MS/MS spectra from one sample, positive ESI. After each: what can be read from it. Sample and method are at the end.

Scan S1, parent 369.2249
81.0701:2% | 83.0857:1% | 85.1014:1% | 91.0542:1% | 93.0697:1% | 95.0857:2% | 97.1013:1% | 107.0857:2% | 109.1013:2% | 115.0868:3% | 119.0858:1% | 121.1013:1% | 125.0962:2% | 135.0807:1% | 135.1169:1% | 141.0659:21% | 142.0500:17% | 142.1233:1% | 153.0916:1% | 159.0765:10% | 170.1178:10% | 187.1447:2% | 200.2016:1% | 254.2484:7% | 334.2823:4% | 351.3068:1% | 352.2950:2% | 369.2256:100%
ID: Tentative composition C18H34NaO6+. This ion alone may not settle the call. Retention time: 10.5 min.

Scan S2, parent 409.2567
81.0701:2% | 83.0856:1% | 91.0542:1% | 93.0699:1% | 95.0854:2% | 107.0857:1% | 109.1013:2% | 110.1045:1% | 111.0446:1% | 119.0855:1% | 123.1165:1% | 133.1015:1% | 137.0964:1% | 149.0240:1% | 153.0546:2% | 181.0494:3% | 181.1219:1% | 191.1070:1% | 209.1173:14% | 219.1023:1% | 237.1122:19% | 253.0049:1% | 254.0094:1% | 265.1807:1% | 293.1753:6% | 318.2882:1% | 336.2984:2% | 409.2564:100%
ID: C23H37O6+; most likely C23H36O6 as [M+H]+. No structure assigned. (p = 0.84). Retention time: 10.6 min.
Peaks: 409.2564 precursor; 293.1753 C17H25O4+; 265.1807 C16H25O3+; 237.1122 C13H17O4+; 219.1023 C13H15O3+; 209.1173 C12H17O3+; 191.1070 C12H15O2+; 181.1219 C11H17O2+; 181.0494 C9H9O4+; 153.0546 C8H9O3+; 149.0240 C8H5O3+; 137.0964 C9H13O+; 133.1015 C10H13+; 123.1165 C9H15+; 119.0855 C9H11+; 111.0446 C6H7O2+; 109.1013 C8H13+; 107.0857 C8H11+; 95.0854 C7H11+; 93.0699 C7H9+; 83.0856 C6H11+; 81.0701 C6H9+

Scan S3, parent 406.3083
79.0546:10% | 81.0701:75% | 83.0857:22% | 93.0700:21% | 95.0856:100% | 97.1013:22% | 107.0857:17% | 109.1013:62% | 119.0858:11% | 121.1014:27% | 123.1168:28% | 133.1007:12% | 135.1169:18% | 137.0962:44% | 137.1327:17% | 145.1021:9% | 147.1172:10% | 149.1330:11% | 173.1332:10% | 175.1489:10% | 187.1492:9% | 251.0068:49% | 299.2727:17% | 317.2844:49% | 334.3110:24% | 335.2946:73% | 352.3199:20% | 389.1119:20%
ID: Low-mass fragments fit 149.1330 C11H17+, 147.1172 C11H15+, 137.1327 C10H17+, 137.0962 C9H13O+, 135.1169 C10H15+, 123.1168 C9H15+, 121.1014 C9H13+, 119.0858 C9H11+, 109.1013 C8H13+, 107.0857 C8H11+, 97.1013 C7H13+, 95.0856 C7H11+, 93.0700 C7H9+, 83.0857 C6H11+, 81.0701 C6H9+, 79.0546 C6H7+. Tentative formulas, best first: C21H45NO4P+, score 0.34. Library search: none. Retention time: 10.6 min.

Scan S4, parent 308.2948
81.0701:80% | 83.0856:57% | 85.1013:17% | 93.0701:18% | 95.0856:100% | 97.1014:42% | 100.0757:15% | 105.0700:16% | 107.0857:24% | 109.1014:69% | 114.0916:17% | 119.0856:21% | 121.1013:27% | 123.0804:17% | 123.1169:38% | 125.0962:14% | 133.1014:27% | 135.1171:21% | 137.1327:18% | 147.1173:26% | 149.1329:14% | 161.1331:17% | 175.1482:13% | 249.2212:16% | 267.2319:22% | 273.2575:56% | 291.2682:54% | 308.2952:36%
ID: Tentatively the lipid FA 20:2 amide (C20H37NO, [M+H]+). (p = 0.50). Retention time: 10.6 min.
Peaks: 308.2952 precursor; 291.2682 C20H35O+; 273.2575 C20H33+; 249.2212 C17H29O+; 161.1331 C12H17+; 149.1329 C11H17+; 147.1173 C11H15+; 137.1327 C10H17+; 135.1171 C10H15+; 133.1014 C10H13+; 125.0962 C8H13O+; 123.1169 C9H15+; 123.0804 C8H11O+; 121.1013 C9H13+; 119.0856 C9H11+; 114.0916 C6H12NO+; 109.1014 C8H13+; 107.0857 C8H11+; 105.0700 C8H9+; 100.0757 C5H10NO+; 97.1014 C7H13+; 95.0856 C7H11+; 93.0701 C7H9+; 85.1013 C6H13+; 83.0856 C6H11+; 81.0701 C6H9+

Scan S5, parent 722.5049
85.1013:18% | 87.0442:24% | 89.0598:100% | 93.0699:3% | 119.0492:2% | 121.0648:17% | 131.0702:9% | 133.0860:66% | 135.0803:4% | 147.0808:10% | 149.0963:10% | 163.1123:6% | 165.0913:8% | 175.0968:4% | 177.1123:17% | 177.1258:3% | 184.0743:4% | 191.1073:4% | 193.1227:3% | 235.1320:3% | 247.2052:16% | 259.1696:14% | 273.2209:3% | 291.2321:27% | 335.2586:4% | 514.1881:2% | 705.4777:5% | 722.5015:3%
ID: Tentatively CCCCCCCCCc1ccc(OCCOCCOCCOCCOCCOCCOCCOCCOCCOCCOCCO)cc1 or a related isomer (C37H68O12, [M+NH4]+). Class: Phenol ethers. (p = 0.52). Retention time: 10.7 min.
Peaks: 722.5015 precursor; 705.4777 C37H69O12+; 335.2586 C21H35O3+; 291.2321 C19H31O2+; 259.1696 C17H23O2+; 247.2052 C17H27O+; 177.1123 C8H17O4+; 175.0968 C8H15O4+; 165.0913 C10H13O2+; 163.1123 C11H15O+; 149.0963 C10H13O+; 147.0808 C10H11O+; 135.0803 C9H11O+; 133.0860 C6H13O3+; 131.0702 C6H11O3+; 121.0648 C8H9O+; 89.0598 C4H9O2+; 87.0442 C4H7O2+; 85.1013 C6H13+
Ranked candidates for C37H68O12 [M+NH4]+: CCCCCCCCCc1ccc(OCCOCCOCCOCCOCCOCCOCCOCCOCCOCCOCCO)cc1: 34%; CCCCCCC(C)(C)c1ccc(OCCOCCOCCOCCOCCOCCOCCOCCOCCOCCOCCO)cc1: 9%; CCC(C)CCC(CC)c1ccc(OCCOCCOCCOCCOCCOCCOCCOCCOCCOCCOCCO)cc1: 4%; something else: 53%

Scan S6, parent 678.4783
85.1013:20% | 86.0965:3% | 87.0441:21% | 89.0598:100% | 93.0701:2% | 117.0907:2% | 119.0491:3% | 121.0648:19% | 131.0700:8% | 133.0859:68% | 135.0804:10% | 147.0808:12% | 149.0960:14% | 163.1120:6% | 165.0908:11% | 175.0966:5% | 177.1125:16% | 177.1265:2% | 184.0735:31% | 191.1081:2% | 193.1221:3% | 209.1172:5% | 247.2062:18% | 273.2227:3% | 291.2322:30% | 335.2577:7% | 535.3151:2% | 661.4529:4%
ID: Low-mass fragments fit 163.1120 C11H15O+, 149.0960 C10H13O+, 135.0804 C9H11O+, 133.0859 C6H13O3+, 131.0700 C6H11O3+, 121.0648 C8H9O+, 89.0598 C4H9O2+, 87.0441 C4H7O2+, 85.1013 C6H13+. Commonly read as 133.0859 (polyethylene glycol unit), 89.0598 (polyethylene glycol unit), though other structures fit. No formula scored well. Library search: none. Retention time: 10.7 min.

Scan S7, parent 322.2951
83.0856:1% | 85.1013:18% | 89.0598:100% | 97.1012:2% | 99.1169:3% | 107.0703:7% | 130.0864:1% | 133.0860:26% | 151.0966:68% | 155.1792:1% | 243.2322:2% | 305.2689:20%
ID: Tentatively 2-[2-(2-undecoxyethoxy)ethoxy]ethanol, CCCCCCCCCCCOCCOCCOCCO or a related isomer (C17H36O4, [M+NH4]+). (p = 0.69). Retention time: 10.7 min.
Peaks: 305.2689 C17H37O4+; 151.0966 C6H15O4+; 107.0703 C4H11O3+; 85.1013 C6H13+
Ranked candidates for C17H36O4 [M+NH4]+: 2-[2-(2-undecoxyethoxy)ethoxy]ethanol, CCCCCCCCCCCOCCOCCOCCO: 69%; 2-[2-[2-(9-methyldecoxy)ethoxy]ethoxy]ethanol, CC(C)CCCCCCCCOCCOCCOCCO: 7%; something else: 24%

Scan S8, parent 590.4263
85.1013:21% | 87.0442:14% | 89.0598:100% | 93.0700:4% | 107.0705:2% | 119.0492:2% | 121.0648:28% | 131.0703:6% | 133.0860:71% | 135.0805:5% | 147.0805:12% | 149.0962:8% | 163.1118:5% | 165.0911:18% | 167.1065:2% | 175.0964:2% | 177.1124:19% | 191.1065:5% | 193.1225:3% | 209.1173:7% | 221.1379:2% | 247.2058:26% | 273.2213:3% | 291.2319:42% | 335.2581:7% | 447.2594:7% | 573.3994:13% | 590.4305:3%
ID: Tentatively CCCCCCCCCc1ccc(OCCOCCOCCOCCOCCOCCOCCOCCO)cc1 or a related isomer (C31H56O9, [M+NH4]+). (p = 0.52). Retention time: 10.7 min.
Peaks: 590.4305 precursor; 573.3994 C31H57O9+; 447.2594 C22H39O9+; 291.2319 C19H31O2+; 247.2058 C17H27O+; 209.1173 C12H17O3+; 191.1065 C12H15O2+; 165.0911 C10H13O2+; 163.1118 C11H15O+; 149.0962 C10H13O+; 147.0805 C10H11O+; 135.0805 C9H11O+; 131.0703 C6H11O3+; 121.0648 C8H9O+; 87.0442 C4H7O2+; 85.1013 C6H13+
Ranked candidates for C31H56O9 [M+NH4]+: CCCCCCCCCc1ccc(OCCOCCOCCOCCOCCOCCOCCOCCO)cc1: 30%; CCCCCCC(C)(C)c1ccc(OCCOCCOCCOCCOCCOCCOCCOCCO)cc1: 20%; something else: 50%

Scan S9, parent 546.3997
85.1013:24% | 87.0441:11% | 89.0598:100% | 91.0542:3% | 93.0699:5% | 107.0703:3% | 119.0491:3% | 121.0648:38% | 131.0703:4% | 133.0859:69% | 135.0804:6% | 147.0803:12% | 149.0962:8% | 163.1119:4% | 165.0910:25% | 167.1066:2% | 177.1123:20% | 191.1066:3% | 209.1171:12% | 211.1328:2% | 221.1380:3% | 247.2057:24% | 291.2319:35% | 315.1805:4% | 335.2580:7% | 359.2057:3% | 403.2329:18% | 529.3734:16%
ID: Tentatively CCCCCCCCCc1ccc(OCCOCCOCCOCCOCCOCCOCCO)cc1 or a related isomer (C29H52O8, [M+NH4]+). Class: Benzene and substituted derivatives. (p = 0.52). Retention time: 10.7 min.
Peaks: 529.3734 C29H53O8+; 403.2329 C20H35O8+; 291.2319 C19H31O2+; 247.2057 C17H27O+; 209.1171 C12H17O3+; 165.0910 C10H13O2+; 163.1119 C11H15O+; 149.0962 C10H13O+; 147.0803 C10H11O+; 135.0804 C9H11O+; 121.0648 C8H9O+; 93.0699 C7H9+; 87.0441 C4H7O2+; 85.1013 C6H13+
Ranked candidates for C29H52O8 [M+NH4]+: CCCCCCCCCc1ccc(OCCOCCOCCOCCOCCOCCOCCO)cc1: 22%; CCCCCCC(C)(C)c1ccc(OCCOCCOCCOCCOCCOCCOCCO)cc1: 18%; something else: 60%

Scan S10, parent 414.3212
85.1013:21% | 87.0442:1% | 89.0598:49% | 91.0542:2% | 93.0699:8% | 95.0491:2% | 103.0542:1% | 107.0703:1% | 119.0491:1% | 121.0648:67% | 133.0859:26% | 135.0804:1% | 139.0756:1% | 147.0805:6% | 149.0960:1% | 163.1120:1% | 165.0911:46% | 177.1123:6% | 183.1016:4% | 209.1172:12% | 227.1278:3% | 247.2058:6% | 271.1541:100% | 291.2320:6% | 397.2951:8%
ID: C23H44NO5+; most likely C23H40O5 as [M+NH4]+. No structure assigned. (p = 1.00). Retention time: 10.7 min.
Peaks: 397.2951 C23H41O5+; 271.1541 C14H23O5+; 209.1172 C12H17O3+; 183.1016 C10H15O3+; 165.0911 C10H13O2+; 147.0805 C10H11O+; 121.0648 C8H9O+; 93.0699 C7H9+; 85.1013 C6H13+
Ranked candidates for C23H40O5 [M+NH4]+: CCCCCCC(C)(C)c1ccc(OCCOCCOCCOCCO)cc1: 30%; something else: 70%

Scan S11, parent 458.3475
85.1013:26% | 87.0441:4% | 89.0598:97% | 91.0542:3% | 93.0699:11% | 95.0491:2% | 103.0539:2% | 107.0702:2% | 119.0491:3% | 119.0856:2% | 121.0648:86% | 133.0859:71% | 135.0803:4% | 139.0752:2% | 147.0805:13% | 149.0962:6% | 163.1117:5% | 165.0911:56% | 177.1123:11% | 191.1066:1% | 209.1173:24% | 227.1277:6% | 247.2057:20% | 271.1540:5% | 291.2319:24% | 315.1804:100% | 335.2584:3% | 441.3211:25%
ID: Tentatively CCCCCCCCCc1ccc(OCCOCCOCCOCCOCCO)cc1 or a related isomer (C25H44O6, [M+NH4]+). Class: Benzene and substituted derivatives. (p = 0.51). Retention time: 10.7 min.
Peaks: 441.3211 C25H45O6+; 315.1804 C16H27O6+; 271.1540 C14H23O5+; 247.2057 C17H27O+; 227.1277 C12H19O4+; 209.1173 C12H17O3+; 165.0911 C10H13O2+; 163.1117 C11H15O+; 149.0962 C10H13O+; 147.0805 C10H11O+; 135.0803 C9H11O+; 121.0648 C8H9O+; 93.0699 C7H9+; 87.0441 C4H7O2+; 85.1013 C6H13+
Ranked candidates for C25H44O6 [M+NH4]+: CCCCCCC(C)(C)c1ccc(OCCOCCOCCOCCOCCO)cc1: 28%; CCCCCCCCCc1ccc(OCCOCCOCCOCCOCCO)cc1: 14%; something else: 58%

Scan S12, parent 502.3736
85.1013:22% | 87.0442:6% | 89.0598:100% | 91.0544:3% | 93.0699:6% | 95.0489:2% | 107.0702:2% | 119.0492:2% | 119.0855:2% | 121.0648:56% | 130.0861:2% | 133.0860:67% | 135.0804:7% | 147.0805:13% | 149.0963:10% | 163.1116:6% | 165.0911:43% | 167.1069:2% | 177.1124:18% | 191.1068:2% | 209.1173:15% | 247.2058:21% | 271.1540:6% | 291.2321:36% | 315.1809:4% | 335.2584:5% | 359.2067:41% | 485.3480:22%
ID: Tentatively CCCCCCCCCc1ccc(OCCOCCOCCOCCOCCOCCO)cc1 or a related isomer (C27H48O7, [M+NH4]+). Class: Benzene and substituted derivatives. (p = 0.51). Retention time: 10.7 min.
Peaks: 485.3480 C27H49O7+; 359.2067 C18H31O7+; 271.1540 C14H23O5+; 247.2058 C17H27O+; 209.1173 C12H17O3+; 165.0911 C10H13O2+; 163.1116 C11H15O+; 149.0963 C10H13O+; 147.0805 C10H11O+; 135.0804 C9H11O+; 121.0648 C8H9O+; 93.0699 C7H9+; 87.0442 C4H7O2+; 85.1013 C6H13+
Ranked candidates for C27H48O7 [M+NH4]+: CCCCCCC(C)(C)c1ccc(OCCOCCOCCOCCOCCOCCO)cc1: 21%; CCCCCCCCCc1ccc(OCCOCCOCCOCCOCCOCCO)cc1: 14%; something else: 65%

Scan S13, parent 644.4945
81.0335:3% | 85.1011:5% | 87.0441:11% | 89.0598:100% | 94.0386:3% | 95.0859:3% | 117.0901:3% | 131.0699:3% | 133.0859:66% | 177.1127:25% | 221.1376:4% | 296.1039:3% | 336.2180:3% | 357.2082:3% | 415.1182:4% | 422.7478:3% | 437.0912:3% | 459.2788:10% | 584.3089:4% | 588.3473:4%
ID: C32H70NO11+; most likely C32H66O11 as [M+NH4]+. No structure assigned. Class: Organooxygen compounds. (p = 0.88). Retention time: 10.8 min.
Peaks: 221.1376 C10H21O5+; 177.1127 C8H17O4+; 133.0859 C6H13O3+; 89.0598 C4H9O2+; 87.0441 C4H7O2+; 85.1011 C6H13+
Ranked candidates for C32H66O11 [M+NH4]+: CCCCCCCCCCCCOCCOCCOCCOCCOCCOCCOCCOCCOCCOCCO: 37%; CC(C)CC(C)CC(CC(C)C)OCCOCCOCCOCCOCCOCCOCCOCCOCCOCCO: 6%; CCCCCCCCCCC(C)OCCOCCOCCOCCOCCOCCOCCOCCOCCOCCO (in silico): 4%; something else: 53%

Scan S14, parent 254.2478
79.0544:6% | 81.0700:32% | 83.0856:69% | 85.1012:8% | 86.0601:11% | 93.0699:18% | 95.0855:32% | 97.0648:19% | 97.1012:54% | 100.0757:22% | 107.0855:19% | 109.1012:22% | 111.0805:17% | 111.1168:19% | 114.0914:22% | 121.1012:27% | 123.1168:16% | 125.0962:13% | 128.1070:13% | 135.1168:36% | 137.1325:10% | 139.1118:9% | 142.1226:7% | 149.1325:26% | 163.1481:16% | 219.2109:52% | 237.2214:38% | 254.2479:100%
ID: C16H32NO+; most likely C16H31NO as [M+H]+. No structure assigned. Class: Fatty Acyls. (p = 0.74). Retention time: 10.8 min.
Peaks: 254.2479 precursor; 237.2214 C16H29O+; 219.2109 C16H27+; 142.1226 C8H16NO+; 139.1118 C9H15O+; 137.1325 C10H17+; 135.1168 C10H15+; 128.1070 C7H14NO+; 125.0962 C8H13O+; 123.1168 C9H15+; 121.1012 C9H13+; 114.0914 C6H12NO+; 111.1168 C8H15+; 111.0805 C7H11O+; 109.1012 C8H13+; 107.0855 C8H11+; 100.0757 C5H10NO+; 97.1012 C7H13+; 97.0648 C6H9O+; 95.0855 C7H11+; 93.0699 C7H9+; 86.0601 C4H8NO+; 85.1012 C6H13+; 83.0856 C6H11+; 81.0700 C6H9+; 79.0544 C6H7+

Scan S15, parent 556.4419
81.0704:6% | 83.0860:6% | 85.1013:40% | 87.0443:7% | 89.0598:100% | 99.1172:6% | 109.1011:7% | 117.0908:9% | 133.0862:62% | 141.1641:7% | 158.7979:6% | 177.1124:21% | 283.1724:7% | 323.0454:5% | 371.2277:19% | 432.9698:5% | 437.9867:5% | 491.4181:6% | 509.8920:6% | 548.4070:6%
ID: Tentatively Octaethylene glycol monododecyl ether, CCCCCCCCCCCCOCCOCCOCCOCCOCCOCCOCCOCCO or a related isomer (C28H58O9, [M+NH4]+). (p = 0.55). Retention time: 10.8 min.
Peaks: 371.2277 C16H35O9+; 177.1124 C8H17O4+; 141.1641 C10H21+; 133.0862 C6H13O3+; 117.0908 C6H13O2+; 109.1011 C8H13+; 99.1172 C7H15+; 89.0598 C4H9O2+; 87.0443 C4H7O2+; 85.1013 C6H13+; 83.0860 C6H11+; 81.0704 C6H9+
Ranked candidates for C28H58O9 [M+NH4]+: Octaethylene glycol monododecyl ether, CCCCCCCCCCCCOCCOCCOCCOCCOCCOCCOCCOCCO: 55%; something else: 45%

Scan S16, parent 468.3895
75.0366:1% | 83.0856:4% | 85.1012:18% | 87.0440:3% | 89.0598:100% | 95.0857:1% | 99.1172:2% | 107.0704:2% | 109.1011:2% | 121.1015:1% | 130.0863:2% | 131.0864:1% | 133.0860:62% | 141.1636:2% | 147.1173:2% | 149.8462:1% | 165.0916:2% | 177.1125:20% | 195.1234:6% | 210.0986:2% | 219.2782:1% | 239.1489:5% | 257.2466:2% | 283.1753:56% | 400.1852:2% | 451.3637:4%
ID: C24H54NO7+; most likely C24H50O7 as [M+NH4]+. No structure assigned. Class: Organooxygen compounds. (p = 0.84). Retention time: 10.8 min.
Peaks: 283.1753 C12H27O7+; 239.1489 C10H23O6+; 195.1234 C8H19O5+; 85.1012 C6H13+; 83.0856 C6H11+
Ranked candidates for C24H50O7 [M+NH4]+: Hexaethylene glycol monododecyl ether, CCCCCCCCCCCCOCCOCCOCCOCCOCCOCCO: 38%; CCCCCCCCCCC(C)OCCOCCOCCOCCOCCOCCO (in silico): 5%; something else: 57%

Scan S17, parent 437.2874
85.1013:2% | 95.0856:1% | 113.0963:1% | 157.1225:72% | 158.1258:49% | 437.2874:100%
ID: Tentative composition C23H42NaO6+. This ion alone may not settle the call. (p = 0.76). Retention time: 10.9 min.
Peaks: 437.2874 precursor; 157.1225 C9H17O2+

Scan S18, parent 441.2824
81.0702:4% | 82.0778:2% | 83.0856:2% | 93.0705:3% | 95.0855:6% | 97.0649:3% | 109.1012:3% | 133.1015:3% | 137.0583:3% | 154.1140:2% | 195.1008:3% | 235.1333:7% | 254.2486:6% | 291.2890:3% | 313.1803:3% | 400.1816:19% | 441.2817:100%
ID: C22H42NaO7+; most likely C22H42O7 as [M+Na]+. No structure assigned. This ion alone may not settle the call. (p = 0.82). Retention time: 10.9 min.
Peaks: 441.2817 precursor; 235.1333 C14H19O3+; 195.1008 C11H15O3+; 137.0583 C6H10NaO2+; 133.1015 C10H13+; 109.1012 C8H13+; 97.0649 C6H9O+; 95.0855 C7H11+; 93.0705 C7H9+; 83.0856 C6H11+; 81.0702 C6H9+

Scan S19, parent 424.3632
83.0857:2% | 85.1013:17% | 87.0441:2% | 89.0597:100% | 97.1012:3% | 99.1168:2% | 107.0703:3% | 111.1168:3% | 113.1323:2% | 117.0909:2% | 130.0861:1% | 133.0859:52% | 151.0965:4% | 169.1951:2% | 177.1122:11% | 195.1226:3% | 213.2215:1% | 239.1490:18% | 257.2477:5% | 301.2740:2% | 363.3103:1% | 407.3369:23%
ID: Likely Laureth-5, CCCCCCCCCCCCOCCOCCOCCOCCOCCO or a close isomer (C22H46O6, [M+NH4]+). Class: Organooxygen compounds. (p = 0.82). Retention time: 10.9 min.
Peaks: 407.3369 C22H47O6+; 239.1490 C10H23O6+; 151.0965 C6H15O4+; 85.1013 C6H13+
Ranked candidates for C22H46O6 [M+NH4]+: Laureth-5, CCCCCCCCCCCCOCCOCCOCCOCCOCCO: 82%; something else: 18%

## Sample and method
Source given for the study: environmental samples
MS platform: Q Exactive
Study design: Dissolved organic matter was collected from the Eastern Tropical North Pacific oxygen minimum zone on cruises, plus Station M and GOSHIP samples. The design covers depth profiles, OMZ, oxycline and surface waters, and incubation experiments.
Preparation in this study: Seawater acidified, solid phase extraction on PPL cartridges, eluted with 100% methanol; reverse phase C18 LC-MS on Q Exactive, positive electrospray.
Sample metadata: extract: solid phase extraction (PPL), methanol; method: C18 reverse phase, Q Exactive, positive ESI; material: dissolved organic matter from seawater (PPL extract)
Study: Lab ETNP 2017 and 2018
